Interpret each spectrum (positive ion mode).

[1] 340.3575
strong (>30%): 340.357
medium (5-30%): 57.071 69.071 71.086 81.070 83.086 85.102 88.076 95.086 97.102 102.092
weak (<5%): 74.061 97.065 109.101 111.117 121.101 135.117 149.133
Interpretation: Small ions: 121.101 C9H13+, 111.117 C8H15+, 109.101 C8H13+, 102.092 C5H12NO+, 97.102 C7H13+, 97.065 C6H9O+, 95.086 C7H11+, 88.076 C4H10NO+, 85.102 C6H13+, 83.086 C6H11+, 81.070 C6H9+, 74.061 C3H8NO+, 71.086 C5H11+, 69.071 C5H9+. No formula scored well. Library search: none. It comes off at 51.6 min.

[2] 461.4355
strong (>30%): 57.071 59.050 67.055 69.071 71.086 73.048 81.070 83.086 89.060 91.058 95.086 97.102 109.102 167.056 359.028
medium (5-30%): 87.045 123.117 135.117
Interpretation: Small ions: 135.117 C10H15+, 123.117 C9H15+, 109.102 C8H13+, 97.102 C7H13+, 95.086 C7H11+, 89.060 C4H9O2+, 87.045 C4H7O2+, 83.086 C6H11+, 81.070 C6H9+, 71.086 C5H11+, 69.071 C5H9+, 67.055 C5H7+, 59.050 C3H7O+. No formula scored well. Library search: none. It comes off at 51.6 min.

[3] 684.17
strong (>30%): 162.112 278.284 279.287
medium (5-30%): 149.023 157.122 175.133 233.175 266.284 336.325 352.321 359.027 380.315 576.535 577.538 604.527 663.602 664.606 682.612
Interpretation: Likely siloxane background ion. A better scan would help confirm this. (p = 0.91). It comes off at 51.6 min.

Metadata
Source: Theonella swinhoei
Instrument: Q Exactive
Strain: yellow chemotype
Material: whole sponge
Study: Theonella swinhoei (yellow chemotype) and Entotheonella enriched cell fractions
